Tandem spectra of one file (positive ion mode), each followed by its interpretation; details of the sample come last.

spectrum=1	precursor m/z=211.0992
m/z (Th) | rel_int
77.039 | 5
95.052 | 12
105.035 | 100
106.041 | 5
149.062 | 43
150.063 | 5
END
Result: [M+H]+ of C11H14O4, probably 2-(2-Hydroxyethoxy)ethyl benzoate, O=C(OCCOCCO)c1ccccc1. Likely class: Benzene and substituted derivatives. It comes off at 283 s.
Candidates for C11H14O4 [M+H]+, with the chance of each: 2-(2-Hydroxyethoxy)ethyl benzoate, O=C(OCCOCCO)c1ccccc1 0.75; something else 0.25
Assigned peaks: 105.035 C7H5O+ benzoyl; 77.039 C6H5+ phenyl

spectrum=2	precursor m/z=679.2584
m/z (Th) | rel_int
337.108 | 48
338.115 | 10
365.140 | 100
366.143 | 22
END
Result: Tentative composition C38H40NaO10+. This ion alone may not settle the call. It comes off at 385 s.

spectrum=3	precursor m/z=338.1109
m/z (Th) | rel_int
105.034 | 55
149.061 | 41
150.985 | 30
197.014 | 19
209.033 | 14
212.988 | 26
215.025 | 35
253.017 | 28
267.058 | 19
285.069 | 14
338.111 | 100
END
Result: Tentative composition C18H18NaO5+. The selected precursor is its M+1 isotope peak. It comes off at 281 s.

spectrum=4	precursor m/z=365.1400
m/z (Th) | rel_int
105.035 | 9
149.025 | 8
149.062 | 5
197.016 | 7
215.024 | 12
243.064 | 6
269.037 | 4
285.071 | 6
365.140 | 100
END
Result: Tentative composition C20H22NaO5+. A better scan would help confirm this. It comes off at 312 s.
Assigned peaks: 365.140 precursor; 285.071 C14H14NaO5+ (C6H8 lost); 149.025 C8H5O3+; 105.035 C7H5O+

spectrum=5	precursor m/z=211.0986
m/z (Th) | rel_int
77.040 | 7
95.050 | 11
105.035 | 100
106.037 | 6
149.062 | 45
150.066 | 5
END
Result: [M+H]+ of C11H14O4, probably 2-(2-Hydroxyethoxy)ethyl benzoate, O=C(OCCOCCO)c1ccccc1. Likely class: Benzene and substituted derivatives. It comes off at 304 s.
Candidates for C11H14O4 [M+H]+, with the chance of each: 2-(2-Hydroxyethoxy)ethyl benzoate, O=C(OCCOCCO)c1ccccc1 0.75; something else 0.25
Assigned peaks: 105.035 C7H5O+ benzoyl; 95.050 C6H7O+; 77.040 C6H5+ phenyl

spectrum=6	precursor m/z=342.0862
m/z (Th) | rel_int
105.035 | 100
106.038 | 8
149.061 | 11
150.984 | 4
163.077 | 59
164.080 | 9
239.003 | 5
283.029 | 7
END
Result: No formula scored well. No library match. It comes off at 358 s.

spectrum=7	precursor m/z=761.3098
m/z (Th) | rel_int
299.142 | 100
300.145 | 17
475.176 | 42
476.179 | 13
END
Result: Tentatively Bilirubin glucuronide, C=CC1=C(C)C(=Cc2[nH]c(Cc3[nH]c(C=C4NC(=O)C(C)=C4C=C)c(C)c3CCC(=O)O)c(CCC(=O)OC3OC(C(=O)O)C(O)C(O)C3O)c2C)NC1=O or a related isomer (C39H44N4O12, [M+H]+). It comes off at 330 s.
Candidates for C39H44N4O12 [M+H]+, with the chance of each: Bilirubin glucuronide, C=CC1=C(C)C(=Cc2[nH]c(Cc3[nH]c(C=C4NC(=O)C(C)=C4C=C)c(C)c3CCC(=O)O)c(CCC(=O)OC3OC(C(=O)O)C(O)C(O)C3O)c2C)NC1=O 0.23; mono(glucosyluronic acid)bilirubin, C=CC1=C(C)C(=Cc2[nH]c(Cc3[nH]c(C=C4NC(=O)C(C)=C4C=C)c(C)c3CCC(=O)OC3OC(C(=O)O)C(O)C(O)C3O)c(CCC(=O)O)c2C)NC1=O 0.21; C=CC1=C(C)C(=Cc2[nH]c(Cc3[nH]c(C=C4NC(=O)C(C)=C4C=C)c(C)c3CCC(=O)O)c(CCC(=O)OC3C(O)C(O)OC(C(=O)O)C3O)c2C)NC1=O 0.03; C=CC1=C(C)C(=Cc2[nH]c(Cc3[nH]c(C=C4NC(=O)C(C)=C4C=C)c(C)c3CCC(=O)O)c(CCC(=O)OC3C(O)OC(C(=O)O)C(O)C3O)c2C)NC1=O 0.03; something else 0.50

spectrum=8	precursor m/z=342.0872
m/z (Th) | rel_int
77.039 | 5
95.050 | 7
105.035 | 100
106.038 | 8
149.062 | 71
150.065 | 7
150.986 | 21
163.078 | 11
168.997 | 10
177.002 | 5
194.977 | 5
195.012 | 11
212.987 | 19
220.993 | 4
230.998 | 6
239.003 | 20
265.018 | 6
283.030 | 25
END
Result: No formula scored well. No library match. It comes off at 359 s.

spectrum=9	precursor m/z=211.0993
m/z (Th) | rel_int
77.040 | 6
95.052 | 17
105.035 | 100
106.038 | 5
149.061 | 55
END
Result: Tentatively 2-(2-Hydroxyethoxy)ethyl benzoate, O=C(OCCOCCO)c1ccccc1 or a related isomer (C11H14O4, [M+H]+). It comes off at 301 s.
Candidates for C11H14O4 [M+H]+, with the chance of each: 2-(2-Hydroxyethoxy)ethyl benzoate, O=C(OCCOCCO)c1ccccc1 0.41; something else 0.59
Assigned peaks: 105.035 C7H5O+; 77.040 C6H5+

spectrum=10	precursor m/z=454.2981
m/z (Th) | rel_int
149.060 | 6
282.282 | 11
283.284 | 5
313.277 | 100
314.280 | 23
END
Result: Probably LPE 16:0, C21H44NO7P, as [M+H]+. It comes off at 387 s.
Assigned peaks: 313.277 C19H37O3+; 282.282 C18H36NO+

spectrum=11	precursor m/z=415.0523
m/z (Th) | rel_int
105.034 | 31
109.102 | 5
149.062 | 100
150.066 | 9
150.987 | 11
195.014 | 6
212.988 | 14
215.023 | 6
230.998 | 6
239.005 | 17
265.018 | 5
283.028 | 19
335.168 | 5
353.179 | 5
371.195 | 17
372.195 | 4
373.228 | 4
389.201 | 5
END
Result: Candidate ion formulas, none certain: C17H19O8S2+, score 0.15. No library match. It comes off at 367 s.

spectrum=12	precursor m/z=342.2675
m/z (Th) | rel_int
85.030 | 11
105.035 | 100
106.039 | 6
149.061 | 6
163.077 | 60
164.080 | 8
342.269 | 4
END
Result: A weak lead: CAR 12:1, C19H36NO4, [M]+. A better scan would help confirm this. It comes off at 326 s.
Assigned peaks: 163.077 C10H11O2+; 105.035 C7H5O+; 85.030 C4H5O2+

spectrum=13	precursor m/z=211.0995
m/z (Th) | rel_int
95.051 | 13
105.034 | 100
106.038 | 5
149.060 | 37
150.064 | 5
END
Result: Tentatively 2-(2-Hydroxyethoxy)ethyl benzoate, O=C(OCCOCCO)c1ccccc1 or a related isomer (C11H14O4, [M+H]+). It comes off at 347 s.
Candidates for C11H14O4 [M+H]+, with the chance of each: 2-(2-Hydroxyethoxy)ethyl benzoate, O=C(OCCOCCO)c1ccccc1 0.41; something else 0.59
Assigned peaks: 105.034 C7H5O+; 95.051 C6H7O+

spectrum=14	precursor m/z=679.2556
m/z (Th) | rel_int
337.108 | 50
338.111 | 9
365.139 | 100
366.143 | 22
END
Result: Candidate ion formulas, none certain: C40H39O10+, score 0.14. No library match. It comes off at 324 s.

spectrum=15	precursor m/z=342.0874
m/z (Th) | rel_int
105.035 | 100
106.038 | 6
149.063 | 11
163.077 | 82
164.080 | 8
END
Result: No formula scored well. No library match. It comes off at 394 s.

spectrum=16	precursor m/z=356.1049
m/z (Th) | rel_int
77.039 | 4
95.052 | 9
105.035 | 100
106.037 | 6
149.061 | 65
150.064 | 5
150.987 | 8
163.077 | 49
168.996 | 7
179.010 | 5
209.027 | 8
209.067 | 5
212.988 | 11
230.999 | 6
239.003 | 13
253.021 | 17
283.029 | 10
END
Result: Candidate ion formulas, none certain: C15H19FN3O4S+, score 0.46. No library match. It comes off at 394 s.

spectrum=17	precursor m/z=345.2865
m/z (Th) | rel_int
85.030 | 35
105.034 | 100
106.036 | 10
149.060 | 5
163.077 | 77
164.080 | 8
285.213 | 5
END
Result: By mass alone: 85.030 C4H5O2+. Candidate ion formulas, none certain: C17H37N4O3+, score 0.38. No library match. It comes off at 344 s.

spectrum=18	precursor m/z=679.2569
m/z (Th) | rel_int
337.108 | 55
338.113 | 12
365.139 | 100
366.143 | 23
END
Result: Candidate ion formulas, none certain: C40H39O10+, score 0.12. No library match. It comes off at 293 s.

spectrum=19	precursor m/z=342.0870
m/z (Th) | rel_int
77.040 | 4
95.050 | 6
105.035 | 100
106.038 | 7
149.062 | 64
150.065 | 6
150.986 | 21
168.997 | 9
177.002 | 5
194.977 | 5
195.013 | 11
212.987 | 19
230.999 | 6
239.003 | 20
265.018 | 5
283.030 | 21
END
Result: No formula scored well. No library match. It comes off at 361 s.

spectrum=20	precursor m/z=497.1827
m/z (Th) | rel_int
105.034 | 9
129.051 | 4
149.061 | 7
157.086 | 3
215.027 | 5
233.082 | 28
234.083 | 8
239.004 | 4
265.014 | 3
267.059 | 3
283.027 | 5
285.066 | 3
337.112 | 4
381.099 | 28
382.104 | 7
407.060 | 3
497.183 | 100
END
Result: Ion C25H30NaO9+, likely [M+Na]+ of C25H30O9; structure open. It comes off at 341 s.
Assigned peaks: 497.183 precursor; 381.099 C19H18NaO7+; 233.082 C13H13O4+; 157.086 C8H13O3+; 129.051 C4H10NaO3+; 105.034 C7H5O+

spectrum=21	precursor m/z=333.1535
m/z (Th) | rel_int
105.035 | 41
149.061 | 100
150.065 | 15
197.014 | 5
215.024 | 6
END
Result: [M+NH4]+ of C18H18O5, probably Diethylene glycol dibenzoate, O=C(OCCOCCOC(=O)c1ccccc1)c1ccccc1. The selected precursor is its M+1 isotope peak. It comes off at 380 s.

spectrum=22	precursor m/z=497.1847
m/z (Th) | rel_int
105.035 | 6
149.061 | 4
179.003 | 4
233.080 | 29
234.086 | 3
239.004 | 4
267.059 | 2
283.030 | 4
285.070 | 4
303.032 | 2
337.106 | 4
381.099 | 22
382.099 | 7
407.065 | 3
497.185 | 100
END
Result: Ion C25H30NaO9+, likely [M+Na]+ of C25H30O9; structure open. It comes off at 341 s.
Assigned peaks: 497.185 precursor; 381.099 C19H18NaO7+; 105.035 C7H5O+

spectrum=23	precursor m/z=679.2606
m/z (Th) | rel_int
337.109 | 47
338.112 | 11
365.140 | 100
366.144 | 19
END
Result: Candidate ion formulas, none certain: C33H43O15+, score 0.46. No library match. It comes off at 387 s.

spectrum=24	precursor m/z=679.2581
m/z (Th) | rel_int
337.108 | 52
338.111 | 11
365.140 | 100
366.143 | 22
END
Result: Candidate ion formulas, none certain: C33H43O15+, score 0.40. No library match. It comes off at 356 s.

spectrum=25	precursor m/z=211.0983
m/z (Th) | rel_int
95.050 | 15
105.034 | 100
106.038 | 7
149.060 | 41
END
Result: [M+H]+ of C11H14O4, probably 2-(2-Hydroxyethoxy)ethyl benzoate, O=C(OCCOCCO)c1ccccc1. It comes off at 284 s.
Candidates for C11H14O4 [M+H]+, with the chance of each: 2-(2-Hydroxyethoxy)ethyl benzoate, O=C(OCCOCCO)c1ccccc1 0.75; something else 0.25
Assigned peaks: 105.034 C7H5O+ benzoyl; 95.050 C6H7O+

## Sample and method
Sample origin: Homo sapiens
Acquired on: maXis
Preparation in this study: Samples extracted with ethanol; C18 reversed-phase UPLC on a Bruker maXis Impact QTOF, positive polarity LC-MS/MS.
Clinical group: healthy late preterm infant
Material: feces
Method: C18 RP-UPLC maXis Impact positive mode
Accession: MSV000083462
